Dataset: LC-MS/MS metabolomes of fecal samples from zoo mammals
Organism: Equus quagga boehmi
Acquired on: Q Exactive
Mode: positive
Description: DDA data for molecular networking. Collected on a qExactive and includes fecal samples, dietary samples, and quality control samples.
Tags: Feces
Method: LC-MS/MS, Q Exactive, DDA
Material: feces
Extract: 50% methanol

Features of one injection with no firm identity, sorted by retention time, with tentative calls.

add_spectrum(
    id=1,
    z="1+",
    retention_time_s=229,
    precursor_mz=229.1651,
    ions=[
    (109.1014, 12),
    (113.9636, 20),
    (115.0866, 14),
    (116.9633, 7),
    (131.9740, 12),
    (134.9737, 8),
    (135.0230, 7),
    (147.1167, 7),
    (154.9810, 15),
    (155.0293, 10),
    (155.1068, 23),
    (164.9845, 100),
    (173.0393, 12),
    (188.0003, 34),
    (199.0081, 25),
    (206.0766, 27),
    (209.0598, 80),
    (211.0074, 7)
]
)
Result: Composition C10H21N4O2+; not identified further. A better scan would help confirm this. Much of the strong signal is not assigned to this ion.

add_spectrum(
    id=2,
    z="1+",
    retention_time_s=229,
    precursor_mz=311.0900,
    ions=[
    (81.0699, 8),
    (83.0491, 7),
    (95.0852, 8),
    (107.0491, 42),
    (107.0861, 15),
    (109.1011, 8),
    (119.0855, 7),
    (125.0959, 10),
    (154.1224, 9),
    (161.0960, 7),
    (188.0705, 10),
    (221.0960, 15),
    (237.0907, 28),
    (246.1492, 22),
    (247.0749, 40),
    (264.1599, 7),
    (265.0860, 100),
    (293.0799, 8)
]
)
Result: Ion C18H15O5+, likely [M+H]+ of C18H14O5; structure open. Confidence 0.73.
Peak formulas, by exact mass: 293.0799 = C18H13O4+ (H2O lost); 265.0860 = C17H13O3+ (CH2O2 lost); 247.0749 = C17H11O2+ (CH2O2 + H2O lost); 237.0907 = C16H13O2+ (C2H2O3 lost); 221.0960 = C16H13O+ (C2H2O4 lost); 107.0491 = C7H7O+; 83.0491 = C5H7O+; 81.0699 = C6H9+

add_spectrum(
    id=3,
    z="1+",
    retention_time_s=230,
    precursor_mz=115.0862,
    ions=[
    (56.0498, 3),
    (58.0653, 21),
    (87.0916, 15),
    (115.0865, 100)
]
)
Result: Tentatively 1,3-Dimethyl-2-imidazolidinone, CN1CCN(C)C1=O (C5H10N2O, [M+H]+). Confidence 0.68.
Peak formulas, by exact mass: 115.0865 = C5H11N2O+ precursor; 87.0916 = C4H11N2+ (CO lost); 58.0653 = C3H8N+ (C2H3NO lost); 56.0498 = C3H6N+ (C2H5NO lost)
Candidates for C5H10N2O [M+H]+, with the chance of each: 0.68 1,3-Dimethyl-2-imidazolidinone, CN1CCN(C)C1=O; 0.07 1-methylpiperazin-2-one, CN1CCNCC1=O; 0.25 something else

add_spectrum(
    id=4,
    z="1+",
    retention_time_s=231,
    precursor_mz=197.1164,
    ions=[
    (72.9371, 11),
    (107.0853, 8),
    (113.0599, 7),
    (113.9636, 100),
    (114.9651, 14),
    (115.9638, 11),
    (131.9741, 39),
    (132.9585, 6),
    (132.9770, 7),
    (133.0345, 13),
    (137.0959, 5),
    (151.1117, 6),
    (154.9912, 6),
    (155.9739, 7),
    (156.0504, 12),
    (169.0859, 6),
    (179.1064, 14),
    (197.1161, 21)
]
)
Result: Composition C11H17O3+; not identified further. Much of the strong signal is not assigned to this ion.

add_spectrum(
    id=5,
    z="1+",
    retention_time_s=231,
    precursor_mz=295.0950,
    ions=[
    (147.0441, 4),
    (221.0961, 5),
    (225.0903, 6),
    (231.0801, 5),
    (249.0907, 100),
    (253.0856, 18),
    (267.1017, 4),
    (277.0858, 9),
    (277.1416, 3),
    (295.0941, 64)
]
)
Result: Losses from the precursor: C2H2O to 253.0856, CH2O2 to 249.0907. Tentative formulas, best first: C18H15O4+, score 0.89. If right, neutral C18H14O4, [M+H]+. If C18H15O4+: assigned ions: 277.0858 C18H13O3+, 267.1017 C17H15O3+, 253.0856 C16H13O3+, 249.0907 C17H13O2+, 231.0801 C17H11O+, 225.0903 C15H13O2+, 221.0961 C16H13O+.

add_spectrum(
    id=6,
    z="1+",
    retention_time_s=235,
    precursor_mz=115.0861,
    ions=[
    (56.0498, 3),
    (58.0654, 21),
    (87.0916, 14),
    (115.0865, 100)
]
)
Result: Tentatively 1,3-Dimethyl-2-imidazolidinone, CN1CCN(C)C1=O (C5H10N2O, [M+H]+). Confidence 0.68.
Peak formulas, by exact mass: 115.0865 = C5H11N2O+ precursor; 87.0916 = C4H11N2+ (CO lost); 58.0654 = C3H8N+ (C2H3NO lost); 56.0498 = C3H6N+ (C2H5NO lost)
Candidates for C5H10N2O [M+H]+, with the chance of each: 0.68 1,3-Dimethyl-2-imidazolidinone, CN1CCN(C)C1=O; 0.07 1-methylpiperazin-2-one, CN1CCNCC1=O; 0.25 something else

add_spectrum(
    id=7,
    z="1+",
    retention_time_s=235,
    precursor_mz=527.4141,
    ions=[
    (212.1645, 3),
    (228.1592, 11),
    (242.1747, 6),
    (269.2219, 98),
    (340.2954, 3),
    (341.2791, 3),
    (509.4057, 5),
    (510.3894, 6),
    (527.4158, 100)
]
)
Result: Ion C28H55N4O5+, likely [M+H]+ of C28H54N4O5; structure open. A better scan would help confirm this. Confidence 0.79.
Peak formulas, by exact mass: 527.4158 = C28H55N4O5+ precursor; 510.3894 = C28H52N3O5+ (NH3 lost); 509.4057 = C28H53N4O4+ (H2O lost); 269.2219 = C15H29N2O2+; 242.1747 = C13H24NO3+; 228.1592 = C12H22NO3+

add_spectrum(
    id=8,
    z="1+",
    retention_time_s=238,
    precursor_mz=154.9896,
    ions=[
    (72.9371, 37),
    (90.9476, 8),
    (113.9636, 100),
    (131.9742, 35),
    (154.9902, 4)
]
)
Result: Likely inorganic or metal-containing ion. Confidence 0.80.

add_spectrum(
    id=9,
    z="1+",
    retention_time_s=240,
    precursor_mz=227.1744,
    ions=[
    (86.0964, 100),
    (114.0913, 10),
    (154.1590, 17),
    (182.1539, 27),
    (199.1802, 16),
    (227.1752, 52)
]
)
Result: Tentatively Cyclo(L-leucyl-leucyl), CC(C)CC1NC(=O)C(CC(C)C)NC1=O or a related isomer (C12H22N2O2, [M+H]+). Likely class: Carboxylic acids and derivatives. Confidence 0.50.
Peak formulas, by exact mass: 227.1752 = C12H23N2O2+ precursor; 199.1802 = C11H23N2O+ (CO lost); 182.1539 = C11H20NO+ (CH3NO lost); 154.1590 = C10H20N+ (C2H3NO2 lost); 114.0913 = C6H12NO+; 86.0964 = C5H12N+
Candidates for C12H22N2O2 [M+H]+, with the chance of each: 0.50 Cyclo(L-leucyl-leucyl), CC(C)CC1NC(=O)C(CC(C)C)NC1=O; 0.04 Cyclo-(Leu-Ile), CCC(C)C1N=C(O)C(CC(C)C)N=C1O; 0.46 something else

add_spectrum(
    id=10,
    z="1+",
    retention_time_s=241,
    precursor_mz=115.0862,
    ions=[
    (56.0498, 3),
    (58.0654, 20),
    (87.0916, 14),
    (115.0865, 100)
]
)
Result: Tentatively 1,3-Dimethyl-2-imidazolidinone, CN1CCN(C)C1=O (C5H10N2O, [M+H]+). Confidence 0.68.
Peak formulas, by exact mass: 115.0865 = C5H11N2O+ precursor; 87.0916 = C4H11N2+ (CO lost); 58.0654 = C3H8N+ (C2H3NO lost); 56.0498 = C3H6N+ (C2H5NO lost)
Candidates for C5H10N2O [M+H]+, with the chance of each: 0.68 1,3-Dimethyl-2-imidazolidinone, CN1CCN(C)C1=O; 0.07 1-methylpiperazin-2-one, CN1CCNCC1=O; 0.25 something else

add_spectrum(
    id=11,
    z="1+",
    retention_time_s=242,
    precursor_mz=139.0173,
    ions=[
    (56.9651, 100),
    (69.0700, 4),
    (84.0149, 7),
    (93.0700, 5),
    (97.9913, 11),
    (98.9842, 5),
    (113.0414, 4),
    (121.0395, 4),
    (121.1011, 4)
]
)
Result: Likely calcium adduct ion: CaC4H7N2O+. Confidence 0.92.

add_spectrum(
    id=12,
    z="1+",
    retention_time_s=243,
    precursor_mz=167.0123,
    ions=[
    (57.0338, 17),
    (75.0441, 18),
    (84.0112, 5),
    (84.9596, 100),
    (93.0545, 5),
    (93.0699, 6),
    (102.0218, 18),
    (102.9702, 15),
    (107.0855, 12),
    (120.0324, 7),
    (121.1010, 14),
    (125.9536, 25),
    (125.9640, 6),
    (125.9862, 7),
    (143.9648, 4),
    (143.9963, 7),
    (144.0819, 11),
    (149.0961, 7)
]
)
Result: Likely calcium adduct ion: CaC5H7N2O2+. Confidence 0.60.

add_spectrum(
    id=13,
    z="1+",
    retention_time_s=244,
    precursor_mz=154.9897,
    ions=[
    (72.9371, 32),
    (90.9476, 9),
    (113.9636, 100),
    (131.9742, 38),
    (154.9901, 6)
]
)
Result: Likely inorganic or metal-containing ion. Confidence 0.80.

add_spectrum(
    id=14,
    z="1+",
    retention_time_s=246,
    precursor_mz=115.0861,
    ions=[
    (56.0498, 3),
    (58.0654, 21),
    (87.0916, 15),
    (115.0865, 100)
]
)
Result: Tentatively 1,3-Dimethyl-2-imidazolidinone, CN1CCN(C)C1=O (C5H10N2O, [M+H]+). Confidence 0.68.
Peak formulas, by exact mass: 115.0865 = C5H11N2O+ precursor; 87.0916 = C4H11N2+ (CO lost); 58.0654 = C3H8N+ (C2H3NO lost); 56.0498 = C3H6N+ (C2H5NO lost)
Candidates for C5H10N2O [M+H]+, with the chance of each: 0.68 1,3-Dimethyl-2-imidazolidinone, CN1CCN(C)C1=O; 0.07 1-methylpiperazin-2-one, CN1CCNCC1=O; 0.25 something else

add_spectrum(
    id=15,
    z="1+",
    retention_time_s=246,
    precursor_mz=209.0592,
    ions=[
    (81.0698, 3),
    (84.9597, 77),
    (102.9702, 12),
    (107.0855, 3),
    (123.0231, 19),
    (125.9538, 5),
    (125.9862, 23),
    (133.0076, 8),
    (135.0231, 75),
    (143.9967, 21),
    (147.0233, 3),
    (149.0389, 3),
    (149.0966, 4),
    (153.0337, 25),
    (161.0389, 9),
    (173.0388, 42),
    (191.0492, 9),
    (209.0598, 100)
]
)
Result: Ion formula probably C14H9O2+. May be an in-source fragment. Confidence 0.85.

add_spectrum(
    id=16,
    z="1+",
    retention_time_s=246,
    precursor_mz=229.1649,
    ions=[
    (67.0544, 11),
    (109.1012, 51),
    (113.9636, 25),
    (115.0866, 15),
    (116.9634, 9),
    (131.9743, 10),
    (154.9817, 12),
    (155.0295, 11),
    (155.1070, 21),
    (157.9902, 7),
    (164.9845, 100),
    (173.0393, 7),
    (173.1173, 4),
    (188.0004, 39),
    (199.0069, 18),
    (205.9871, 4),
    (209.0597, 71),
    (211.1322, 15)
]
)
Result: Composition C10H21N4O2+; not identified further. A better scan would help confirm this. Much of the strong signal is not assigned to this ion.

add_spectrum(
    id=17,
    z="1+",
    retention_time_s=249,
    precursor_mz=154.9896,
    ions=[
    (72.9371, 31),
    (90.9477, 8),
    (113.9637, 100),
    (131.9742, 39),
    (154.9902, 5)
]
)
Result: Likely inorganic or metal-containing ion. Confidence 0.80.

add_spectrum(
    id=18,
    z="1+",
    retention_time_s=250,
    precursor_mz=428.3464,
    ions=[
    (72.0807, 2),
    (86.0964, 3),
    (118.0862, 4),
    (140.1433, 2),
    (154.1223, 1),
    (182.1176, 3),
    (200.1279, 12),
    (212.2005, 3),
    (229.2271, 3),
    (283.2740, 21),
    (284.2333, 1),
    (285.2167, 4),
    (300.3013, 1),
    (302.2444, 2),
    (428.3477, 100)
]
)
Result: Ion formula probably C23H46N3O4+. A better scan would help confirm this. Confidence 0.75.
Peak formulas, by exact mass: 428.3477 = C23H46N3O4+ precursor; 302.2444 = C15H32N3O3+; 300.3013 = C17H38N3O+; 285.2167 = C15H29N2O3+; 283.2740 = C17H35N2O+; 229.2271 = C13H29N2O+; 212.2005 = C13H26NO+; 200.1279 = C10H18NO3+; 182.1176 = C10H16NO2+; 140.1433 = C9H18N+; 118.0862 = C5H12NO2+; 86.0964 = C5H12N+; 72.0807 = C4H10N+

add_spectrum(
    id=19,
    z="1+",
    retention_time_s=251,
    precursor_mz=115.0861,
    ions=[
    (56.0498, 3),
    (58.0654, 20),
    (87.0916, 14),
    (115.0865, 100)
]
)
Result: Tentatively 1,3-Dimethyl-2-imidazolidinone, CN1CCN(C)C1=O (C5H10N2O, [M+H]+). Confidence 0.68.
Peak formulas, by exact mass: 115.0865 = C5H11N2O+ precursor; 87.0916 = C4H11N2+ (CO lost); 58.0654 = C3H8N+ (C2H3NO lost); 56.0498 = C3H6N+ (C2H5NO lost)
Candidates for C5H10N2O [M+H]+, with the chance of each: 0.68 1,3-Dimethyl-2-imidazolidinone, CN1CCN(C)C1=O; 0.07 1-methylpiperazin-2-one, CN1CCNCC1=O; 0.25 something else

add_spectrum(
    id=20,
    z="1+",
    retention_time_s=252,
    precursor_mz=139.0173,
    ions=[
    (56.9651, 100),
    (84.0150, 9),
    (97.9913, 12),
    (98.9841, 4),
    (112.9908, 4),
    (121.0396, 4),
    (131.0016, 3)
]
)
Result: Likely calcium adduct ion: CaC4H7N2O+. Confidence 0.92.

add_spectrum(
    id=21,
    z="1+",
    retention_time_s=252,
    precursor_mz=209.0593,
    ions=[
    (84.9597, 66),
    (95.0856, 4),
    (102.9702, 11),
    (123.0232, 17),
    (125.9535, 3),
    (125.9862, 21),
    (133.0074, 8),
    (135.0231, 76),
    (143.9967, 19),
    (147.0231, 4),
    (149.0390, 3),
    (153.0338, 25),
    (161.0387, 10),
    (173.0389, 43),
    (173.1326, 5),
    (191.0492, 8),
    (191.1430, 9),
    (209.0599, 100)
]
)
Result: Losses from the precursor: H2O to 191.0492, 2 H2O to 173.0389. Small ions: 95.0856 C7H11+.

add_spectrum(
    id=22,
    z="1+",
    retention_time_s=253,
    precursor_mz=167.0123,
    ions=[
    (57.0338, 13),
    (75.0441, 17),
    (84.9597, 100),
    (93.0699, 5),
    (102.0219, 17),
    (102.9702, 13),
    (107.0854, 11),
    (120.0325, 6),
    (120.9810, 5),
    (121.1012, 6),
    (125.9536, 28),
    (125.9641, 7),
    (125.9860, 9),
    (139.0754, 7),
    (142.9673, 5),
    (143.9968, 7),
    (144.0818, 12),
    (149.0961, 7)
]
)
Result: Likely calcium adduct ion: CaC5H7N2O2+. Confidence 0.60.

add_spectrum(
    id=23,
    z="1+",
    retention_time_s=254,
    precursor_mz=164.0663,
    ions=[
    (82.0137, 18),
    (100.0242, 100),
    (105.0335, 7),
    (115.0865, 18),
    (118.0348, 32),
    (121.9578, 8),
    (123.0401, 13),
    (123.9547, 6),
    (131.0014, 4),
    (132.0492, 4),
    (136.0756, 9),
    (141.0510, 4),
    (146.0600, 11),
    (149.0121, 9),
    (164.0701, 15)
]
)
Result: Unassigned.

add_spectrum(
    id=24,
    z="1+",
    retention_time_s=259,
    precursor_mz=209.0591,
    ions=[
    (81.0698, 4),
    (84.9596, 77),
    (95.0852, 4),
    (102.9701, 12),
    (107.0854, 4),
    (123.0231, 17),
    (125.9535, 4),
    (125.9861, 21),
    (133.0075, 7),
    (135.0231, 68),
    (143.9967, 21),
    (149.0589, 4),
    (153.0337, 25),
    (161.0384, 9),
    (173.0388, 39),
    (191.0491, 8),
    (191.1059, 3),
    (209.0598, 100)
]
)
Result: Losses from the precursor: H2O to 191.0491, 2 H2O to 173.0388. Small ions: 95.0852 C7H11+, 81.0698 C6H9+.

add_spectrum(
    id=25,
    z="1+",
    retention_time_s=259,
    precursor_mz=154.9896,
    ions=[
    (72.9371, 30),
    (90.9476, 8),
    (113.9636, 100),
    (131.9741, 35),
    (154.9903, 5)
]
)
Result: Likely inorganic or metal-containing ion. Confidence 0.80.
